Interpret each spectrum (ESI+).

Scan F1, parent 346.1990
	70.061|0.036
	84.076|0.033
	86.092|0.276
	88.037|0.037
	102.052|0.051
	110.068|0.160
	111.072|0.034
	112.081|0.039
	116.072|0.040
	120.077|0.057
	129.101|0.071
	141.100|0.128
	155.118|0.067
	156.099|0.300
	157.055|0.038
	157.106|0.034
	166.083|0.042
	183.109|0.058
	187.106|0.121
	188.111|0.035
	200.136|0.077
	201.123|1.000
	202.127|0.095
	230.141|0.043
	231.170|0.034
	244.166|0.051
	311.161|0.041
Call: Likely formula C15H27N3O6 ([M+H]+, ion C15H28N3O6+). tR 191 s.
Peak assignments: 120.077: C3H10N3O2+; 155.118: C8H15N2O+; 187.106: C8H15N2O3+; 201.123: C9H17N2O3+; 244.166: C11H22N3O3+; 311.161: C15H23N2O5+ loss of H2O + NH3
Candidates for C15H27N3O6 [M+H]+, with the chance of each: Asp-Ile-Val, CCC(C)C(NC(=O)C(N)CC(=O)O)C(=O)NC(C(=O)O)C(C)C 15%; Asp-Leu-Val, CC(C)CC(NC(=O)C(N)CC(=O)O)C(=O)NC(C(=O)O)C(C)C 12%; something else 73%

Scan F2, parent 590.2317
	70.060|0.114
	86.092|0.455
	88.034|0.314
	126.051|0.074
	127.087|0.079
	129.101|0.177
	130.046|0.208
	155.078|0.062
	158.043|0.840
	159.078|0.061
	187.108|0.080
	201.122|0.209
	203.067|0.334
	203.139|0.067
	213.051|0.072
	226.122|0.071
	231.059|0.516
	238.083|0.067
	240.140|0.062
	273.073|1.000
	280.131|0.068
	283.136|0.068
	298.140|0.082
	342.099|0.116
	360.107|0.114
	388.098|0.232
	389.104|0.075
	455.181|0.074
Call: Likely formula C23H35N5O13 ([M+H]+, ion C23H36N5O13+). Class: Carboxylic acids and derivatives. A better scan would help confirm this. tR 193 s.
Peak assignments: 127.087: C6H11N2O+; 158.043: C4H6N4O3+•; 187.108: C8H15N2O3+; 201.122: C9H17N2O3+; 203.139: C9H19N2O3+; 213.051: C8H9N2O5+; 226.122: C15H16NO+; 231.059: C6H9N5O5+•; 273.073: C10H13N2O7+; 298.140: C13H20N3O5+; 388.098: C14H18N3O10+; 389.104: C11H21N2O13+
Candidates for C23H35N5O13 [M+H]+, with the chance of each: CCC(C)C(NC(=O)C(CC(=O)O)NC(=O)C(CC(=O)O)NC(=O)C(CC(=O)O)NC(C)=O)C(=O)NC(C)C(=O)O (in silico) 17%; something else 83%

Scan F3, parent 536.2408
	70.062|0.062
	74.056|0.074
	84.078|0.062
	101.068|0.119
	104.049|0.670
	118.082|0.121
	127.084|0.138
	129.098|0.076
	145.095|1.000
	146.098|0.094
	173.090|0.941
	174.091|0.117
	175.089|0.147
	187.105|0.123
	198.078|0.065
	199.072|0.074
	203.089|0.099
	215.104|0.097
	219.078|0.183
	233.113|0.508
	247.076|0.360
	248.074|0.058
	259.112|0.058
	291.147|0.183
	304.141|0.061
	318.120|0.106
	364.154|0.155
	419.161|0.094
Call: Best ion formula, uncertain: C21H38N5O9S+. tR 195 s.
Peak assignments: 104.049: C7H6N+; 174.091: C11H12NO+; 199.072: C8H11N2O4+; 203.089: C13H15S+; 233.113: C9H17N2O5+; 248.074: C13H14NO2S+

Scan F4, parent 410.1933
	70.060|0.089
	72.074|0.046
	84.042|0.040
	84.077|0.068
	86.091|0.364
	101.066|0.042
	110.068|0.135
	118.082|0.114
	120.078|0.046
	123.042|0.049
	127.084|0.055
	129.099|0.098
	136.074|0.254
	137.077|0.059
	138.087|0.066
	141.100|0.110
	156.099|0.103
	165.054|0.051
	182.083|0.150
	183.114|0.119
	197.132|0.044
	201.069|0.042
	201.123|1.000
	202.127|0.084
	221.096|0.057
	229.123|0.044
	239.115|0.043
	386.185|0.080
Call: The ion is C19H28N3O7+. A better scan would help confirm this. tR 197 s.

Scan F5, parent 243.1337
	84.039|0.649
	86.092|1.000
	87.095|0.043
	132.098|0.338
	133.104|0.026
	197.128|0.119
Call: Best ion formula, uncertain: C11H19N2O4+. A better scan would help confirm this. Much of the strong signal is not assigned to this ion. tR 199 s.

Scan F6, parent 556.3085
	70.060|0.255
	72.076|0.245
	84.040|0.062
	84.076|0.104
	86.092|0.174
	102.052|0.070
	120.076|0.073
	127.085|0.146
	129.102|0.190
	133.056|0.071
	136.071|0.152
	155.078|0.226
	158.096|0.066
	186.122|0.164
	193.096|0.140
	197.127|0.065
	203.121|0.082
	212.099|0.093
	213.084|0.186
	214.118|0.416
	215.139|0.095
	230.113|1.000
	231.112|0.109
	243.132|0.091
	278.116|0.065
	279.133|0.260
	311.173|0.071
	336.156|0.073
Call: Small ions: 158.096 C11H12N+. No formula scored well. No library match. tR 200 s.

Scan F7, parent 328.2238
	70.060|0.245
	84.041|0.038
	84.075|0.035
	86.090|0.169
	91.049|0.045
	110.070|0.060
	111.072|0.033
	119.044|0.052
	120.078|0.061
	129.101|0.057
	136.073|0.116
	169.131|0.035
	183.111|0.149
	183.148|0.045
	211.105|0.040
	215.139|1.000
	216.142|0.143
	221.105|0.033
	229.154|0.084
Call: [M+H]+ of C16H29N3O4; a weak lead is Ile-Pro-Val, CCC(C)C(N)C(=O)N1CCCC1C(=O)NC(C(=O)O)C(C)C or something close to it. tR 201 s.
Peak assignments: 91.049: C2H7N2O2+; 110.070: C5H8N3+; 119.044: C3H7N2O3+; 129.101: C6H13N2O+; 215.139: C10H19N2O3+; 229.154: C11H21N2O3+ loss of C5H9NO
Candidates for C16H29N3O4 [M+H]+, with the chance of each: Ile-Pro-Val, CCC(C)C(N)C(=O)N1CCCC1C(=O)NC(C(=O)O)C(C)C 27%; Leu-Pro-Val, CC(C)CC(N)C(=O)N1CCCC1C(=O)NC(C(=O)O)C(C)C 13%; something else 60%

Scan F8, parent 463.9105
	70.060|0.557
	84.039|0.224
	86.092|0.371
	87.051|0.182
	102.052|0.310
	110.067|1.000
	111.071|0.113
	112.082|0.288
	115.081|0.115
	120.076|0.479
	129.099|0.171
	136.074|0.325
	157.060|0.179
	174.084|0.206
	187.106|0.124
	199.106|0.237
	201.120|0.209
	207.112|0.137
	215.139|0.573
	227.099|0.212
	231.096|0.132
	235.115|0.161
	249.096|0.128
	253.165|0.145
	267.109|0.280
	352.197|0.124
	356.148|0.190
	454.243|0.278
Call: Small ions: 157.060 C6H9N2O3+. No formula scored well. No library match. tR 203 s.

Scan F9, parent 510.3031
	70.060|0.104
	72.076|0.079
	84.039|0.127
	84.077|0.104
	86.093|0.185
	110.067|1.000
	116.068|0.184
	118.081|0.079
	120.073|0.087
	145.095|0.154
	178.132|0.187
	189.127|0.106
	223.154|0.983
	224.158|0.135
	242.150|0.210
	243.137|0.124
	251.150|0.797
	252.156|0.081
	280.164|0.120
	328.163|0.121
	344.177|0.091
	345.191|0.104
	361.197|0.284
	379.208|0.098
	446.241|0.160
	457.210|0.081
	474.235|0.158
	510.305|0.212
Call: Likely formula C23H39N7O6 ([M+H]+, ion C23H40N7O6+). tR 204 s.
Peak assignments: 189.127: C13H17O+; 242.150: C11H20N3O3+; 243.137: C16H19O2+; 251.150: C12H19N4O2+; 280.164: C14H22N3O3+; 328.163: C15H24N2O6+•; 345.191: C18H25N4O3+; 361.197: C17H25N6O3+; 379.208: C17H27N6O4+; 446.241: C22H32N5O5+ loss of CH8N2O; 510.305: C23H40N7O6+ (precursor)

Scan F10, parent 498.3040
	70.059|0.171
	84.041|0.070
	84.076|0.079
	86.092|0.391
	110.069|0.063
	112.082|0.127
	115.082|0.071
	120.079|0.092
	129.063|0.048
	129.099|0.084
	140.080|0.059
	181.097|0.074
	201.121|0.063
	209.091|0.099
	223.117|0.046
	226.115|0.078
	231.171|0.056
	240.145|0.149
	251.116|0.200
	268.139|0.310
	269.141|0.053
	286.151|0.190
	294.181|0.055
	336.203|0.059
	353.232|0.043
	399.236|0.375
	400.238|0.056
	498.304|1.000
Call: Likely formula C22H39N7O6 ([M+H]+, ion C22H40N7O6+). tR 207 s.
Peak assignments: 181.097: C9H13N2O2+; 209.091: C10H13N2O3+; 223.117: C9H19O6+; 231.171: C11H23N2O3+; 268.139: C11H18N5O3+; 286.151: C11H20N5O4+; 294.181: C15H24N3O3+; 336.203: C16H26N5O3+; 498.304: C22H40N7O6+ (precursor)
Candidates for C22H39N7O6 [M+H]+, with the chance of each: CC(C)CC(NC(=O)C(CCCNC(=N)N)NC(=O)C1CCC(=O)N1)C(=O)NC(C(=O)O)C(C)C (in silico) 12%; CCC(C)C(NC(=O)C(CCCNC(=N)N)NC(=O)C1CCC(=O)N1)C(=O)NC(C(=O)O)C(C)C (in silico) 5%; something else 83%

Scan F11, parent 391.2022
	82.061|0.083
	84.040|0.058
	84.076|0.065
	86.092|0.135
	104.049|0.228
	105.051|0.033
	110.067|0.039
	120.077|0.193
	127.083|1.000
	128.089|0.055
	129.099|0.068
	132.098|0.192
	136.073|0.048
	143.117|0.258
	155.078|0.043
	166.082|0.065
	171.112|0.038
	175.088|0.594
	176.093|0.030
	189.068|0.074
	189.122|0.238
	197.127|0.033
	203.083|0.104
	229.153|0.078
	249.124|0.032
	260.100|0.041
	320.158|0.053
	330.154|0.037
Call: Best ion formula, uncertain: C16H31N4O5S+. A better scan would help confirm this. tR 207 s.

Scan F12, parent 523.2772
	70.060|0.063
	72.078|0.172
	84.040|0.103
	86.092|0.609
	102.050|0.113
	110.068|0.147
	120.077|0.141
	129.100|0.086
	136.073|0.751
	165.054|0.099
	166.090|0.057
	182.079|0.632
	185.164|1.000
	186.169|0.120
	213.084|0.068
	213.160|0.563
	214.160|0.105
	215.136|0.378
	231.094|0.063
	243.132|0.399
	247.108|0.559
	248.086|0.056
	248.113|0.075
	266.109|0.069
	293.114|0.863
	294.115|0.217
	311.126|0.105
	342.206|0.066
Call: Best ion formula, uncertain: C25H39N4O8+. A better scan would help confirm this. tR 209 s.

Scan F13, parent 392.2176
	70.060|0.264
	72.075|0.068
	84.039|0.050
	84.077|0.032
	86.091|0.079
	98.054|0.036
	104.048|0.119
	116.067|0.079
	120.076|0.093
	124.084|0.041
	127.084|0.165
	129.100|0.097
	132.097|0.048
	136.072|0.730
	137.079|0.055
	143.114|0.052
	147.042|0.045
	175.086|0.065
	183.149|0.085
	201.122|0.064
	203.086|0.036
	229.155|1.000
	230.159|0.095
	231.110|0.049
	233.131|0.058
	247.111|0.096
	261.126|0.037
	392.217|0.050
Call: [M+H]+ of C20H29N3O5; a weak lead is Tyr-Pro-Ile, CCC(C)C(NC(=O)C1CCCN1C(=O)C(N)Cc1ccc(O)cc1)C(=O)O or something close to it. tR 209 s.
Peak assignments: 104.048: C7H6N+; 120.076: C3H10N3O2+; 175.086: C10H11N2O+; 183.149: C10H19N2O+; 201.122: C9H17N2O3+; 229.155: C11H21N2O3+; 233.131: C18H17+; 247.111: C18H15O+; 392.217: C20H30N3O5+ (precursor)
Candidates for C20H29N3O5 [M+H]+, with the chance of each: Tyr-Pro-Ile, CCC(C)C(NC(=O)C1CCCN1C(=O)C(N)Cc1ccc(O)cc1)C(=O)O 10%; Tyr-Pro-Leu, CC(C)CC(NC(=O)C1CCCN1C(=O)C(N)Cc1ccc(O)cc1)C(=O)O 9%; something else 81%

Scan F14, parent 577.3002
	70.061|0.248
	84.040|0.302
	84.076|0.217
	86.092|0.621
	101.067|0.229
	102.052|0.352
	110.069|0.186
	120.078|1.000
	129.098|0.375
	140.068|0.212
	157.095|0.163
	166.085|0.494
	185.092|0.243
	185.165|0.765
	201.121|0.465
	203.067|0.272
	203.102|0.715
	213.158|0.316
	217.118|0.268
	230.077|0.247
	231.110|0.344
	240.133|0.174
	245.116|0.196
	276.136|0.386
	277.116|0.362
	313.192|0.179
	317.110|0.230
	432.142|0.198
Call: No formula scored well. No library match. tR 209 s.

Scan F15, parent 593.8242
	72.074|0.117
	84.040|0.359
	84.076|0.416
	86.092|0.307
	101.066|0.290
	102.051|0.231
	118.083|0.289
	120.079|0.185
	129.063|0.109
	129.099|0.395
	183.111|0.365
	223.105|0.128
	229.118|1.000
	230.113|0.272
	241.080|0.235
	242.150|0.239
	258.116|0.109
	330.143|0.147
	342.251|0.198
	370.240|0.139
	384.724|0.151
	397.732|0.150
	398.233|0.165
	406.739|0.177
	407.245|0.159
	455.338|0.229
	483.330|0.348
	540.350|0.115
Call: No formula scored well. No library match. tR 209 s.

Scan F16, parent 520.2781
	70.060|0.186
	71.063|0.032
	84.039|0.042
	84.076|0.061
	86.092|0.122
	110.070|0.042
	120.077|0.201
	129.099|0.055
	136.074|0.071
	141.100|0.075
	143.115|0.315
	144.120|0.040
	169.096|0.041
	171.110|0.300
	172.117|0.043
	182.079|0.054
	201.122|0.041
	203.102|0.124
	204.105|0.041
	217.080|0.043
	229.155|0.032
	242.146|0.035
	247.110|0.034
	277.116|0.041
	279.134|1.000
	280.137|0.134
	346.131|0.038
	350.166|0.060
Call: Likely formula C25H37N5O7 ([M+H]+, ion C25H38N5O7+). tR 212 s.
Peak assignments: 120.077: C3H10N3O2+; 201.122: C9H17N2O3+; 203.102: C8H15N2O4+; 279.134: C14H19N2O4+; 350.166: C12H24N5O7+

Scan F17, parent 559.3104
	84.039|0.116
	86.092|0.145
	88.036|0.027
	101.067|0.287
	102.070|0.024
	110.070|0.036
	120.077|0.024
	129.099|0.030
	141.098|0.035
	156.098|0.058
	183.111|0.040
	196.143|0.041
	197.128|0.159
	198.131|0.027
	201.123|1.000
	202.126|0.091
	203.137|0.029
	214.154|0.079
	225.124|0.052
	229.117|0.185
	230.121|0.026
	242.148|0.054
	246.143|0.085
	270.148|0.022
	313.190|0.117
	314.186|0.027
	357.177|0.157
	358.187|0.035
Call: Likely formula C24H42N6O9 ([M+H]+, ion C24H43N6O9+). tR 216 s.
Peak assignments: 183.111: C9H15N2O2+; 196.143: C10H18N3O+; 197.128: C10H17N2O2+; 201.123: C9H17N2O3+; 214.154: C10H20N3O2+; 225.124: C11H17N2O3+; 229.117: C10H17N2O4+; 357.177: C15H25N4O6+

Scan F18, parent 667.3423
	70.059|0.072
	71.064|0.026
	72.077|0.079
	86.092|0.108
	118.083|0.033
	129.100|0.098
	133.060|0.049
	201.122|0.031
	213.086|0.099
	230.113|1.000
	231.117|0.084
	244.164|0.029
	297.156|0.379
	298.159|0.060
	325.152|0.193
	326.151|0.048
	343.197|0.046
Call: Best ion formula, uncertain: C29H47N8O10+. tR 216 s.
Peak assignments: 133.060: C4H9N2O3+; 213.086: C9H13N2O4+; 230.113: C9H16N3O4+

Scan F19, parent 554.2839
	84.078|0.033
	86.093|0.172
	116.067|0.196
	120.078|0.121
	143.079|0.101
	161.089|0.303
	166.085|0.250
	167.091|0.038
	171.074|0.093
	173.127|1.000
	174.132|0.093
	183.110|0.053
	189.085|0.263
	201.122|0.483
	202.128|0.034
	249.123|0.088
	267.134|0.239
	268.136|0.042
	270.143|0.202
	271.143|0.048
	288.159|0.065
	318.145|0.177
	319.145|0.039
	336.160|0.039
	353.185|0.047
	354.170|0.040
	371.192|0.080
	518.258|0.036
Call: Likely formula C25H39N5O9 ([M+H]+, ion C25H40N5O9+). tR 220 s.
Peak assignments: 166.085: C7H10N4O+•; 201.122: C9H17N2O3+; 249.123: C13H17N2O3+; 267.134: C13H19N2O4+; 270.143: C12H20N3O4+; 271.143: C16H19N2O2+; 288.159: C17H22NO3+; 318.145: C16H20N3O4+; 371.192: C16H27N4O6+
Candidates for C25H39N5O9 [M+H]+, with the chance of each: CC(C)CC(NC(=O)C(N)CO)C(=O)NC(CO)C(=O)NC(C(=O)NC(Cc1ccccc1)C(=O)O)C(C)O (in silico) 7%; CCC(C)C(NC(=O)C(N)CO)C(=O)NC(CO)C(=O)NC(C(=O)NC(Cc1ccccc1)C(=O)O)C(C)O (in silico) 4%; something else 89%

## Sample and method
Species: Homo sapiens
Instrument: maXis
Sample metadata: extract: ethyl acetate and methanol; material: sputum; clinical group: cystic fibrosis; method: Bruker maXis Impact II, C18 reversed-phase LC-MS/MS
Study: Longitudinal CF Sputum Samples
